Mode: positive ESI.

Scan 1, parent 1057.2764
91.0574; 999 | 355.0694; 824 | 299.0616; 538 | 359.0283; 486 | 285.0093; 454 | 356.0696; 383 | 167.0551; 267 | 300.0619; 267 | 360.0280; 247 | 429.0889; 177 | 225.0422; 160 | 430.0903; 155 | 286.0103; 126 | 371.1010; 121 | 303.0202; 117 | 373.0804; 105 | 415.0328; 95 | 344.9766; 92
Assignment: Reads as siloxane background ion. RT = 11.9 min

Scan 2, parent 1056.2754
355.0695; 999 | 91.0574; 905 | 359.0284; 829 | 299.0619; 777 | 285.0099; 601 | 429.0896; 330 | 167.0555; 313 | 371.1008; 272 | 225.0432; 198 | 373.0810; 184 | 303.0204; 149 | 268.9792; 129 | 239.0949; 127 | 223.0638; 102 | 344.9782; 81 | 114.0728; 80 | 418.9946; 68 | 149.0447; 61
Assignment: Reads as siloxane background ion. RT = 11.7 min

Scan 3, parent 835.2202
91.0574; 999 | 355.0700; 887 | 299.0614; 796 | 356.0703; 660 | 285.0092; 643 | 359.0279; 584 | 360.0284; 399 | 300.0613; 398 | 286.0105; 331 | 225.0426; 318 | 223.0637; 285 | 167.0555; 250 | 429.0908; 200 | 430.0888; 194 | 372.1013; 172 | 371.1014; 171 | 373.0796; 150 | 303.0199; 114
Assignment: Reads as siloxane background ion. RT = 12.7 min

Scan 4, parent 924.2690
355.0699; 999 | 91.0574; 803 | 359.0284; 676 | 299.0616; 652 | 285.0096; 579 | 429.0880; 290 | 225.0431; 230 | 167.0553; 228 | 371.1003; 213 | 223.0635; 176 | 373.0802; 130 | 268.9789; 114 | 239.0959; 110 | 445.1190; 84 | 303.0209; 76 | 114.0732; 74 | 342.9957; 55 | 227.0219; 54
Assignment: Reads as siloxane background ion. RT = 11.0 min

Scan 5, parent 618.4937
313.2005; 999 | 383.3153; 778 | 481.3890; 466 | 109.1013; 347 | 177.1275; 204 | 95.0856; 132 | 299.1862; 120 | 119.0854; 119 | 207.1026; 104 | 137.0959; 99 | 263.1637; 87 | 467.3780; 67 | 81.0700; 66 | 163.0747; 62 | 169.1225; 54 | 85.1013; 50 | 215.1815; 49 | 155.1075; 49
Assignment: Small ions: 169.1225 C10H17O2+, 119.0854 C9H11+, 109.1013 C8H13+, 95.0856 C7H11+, 81.0700 C6H9+. No formula scored well. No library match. RT = 11.7 min

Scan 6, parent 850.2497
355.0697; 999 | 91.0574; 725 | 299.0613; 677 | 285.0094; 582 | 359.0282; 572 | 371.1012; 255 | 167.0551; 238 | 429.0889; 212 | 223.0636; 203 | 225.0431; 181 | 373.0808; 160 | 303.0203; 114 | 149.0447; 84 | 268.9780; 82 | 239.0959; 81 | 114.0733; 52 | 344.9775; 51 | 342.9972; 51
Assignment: Reads as siloxane background ion. RT = 11.1 min

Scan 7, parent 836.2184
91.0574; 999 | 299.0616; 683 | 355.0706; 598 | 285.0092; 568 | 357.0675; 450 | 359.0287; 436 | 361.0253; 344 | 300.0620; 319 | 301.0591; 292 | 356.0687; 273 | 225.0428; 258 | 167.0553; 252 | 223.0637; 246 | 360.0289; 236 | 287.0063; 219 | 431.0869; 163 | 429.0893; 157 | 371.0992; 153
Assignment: Reads as siloxane background ion. RT = 12.7 min

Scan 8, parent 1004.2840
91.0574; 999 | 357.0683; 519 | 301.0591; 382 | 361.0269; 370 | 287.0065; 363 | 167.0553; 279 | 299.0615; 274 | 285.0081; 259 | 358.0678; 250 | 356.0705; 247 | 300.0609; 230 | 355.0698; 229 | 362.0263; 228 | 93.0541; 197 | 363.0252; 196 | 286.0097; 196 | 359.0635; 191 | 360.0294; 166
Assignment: Small ions: 93.0541 C3H9O3+. No formula scored well. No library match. RT = 12.5 min

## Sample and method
MS platform: Q Exactive
Run type: blank
Method: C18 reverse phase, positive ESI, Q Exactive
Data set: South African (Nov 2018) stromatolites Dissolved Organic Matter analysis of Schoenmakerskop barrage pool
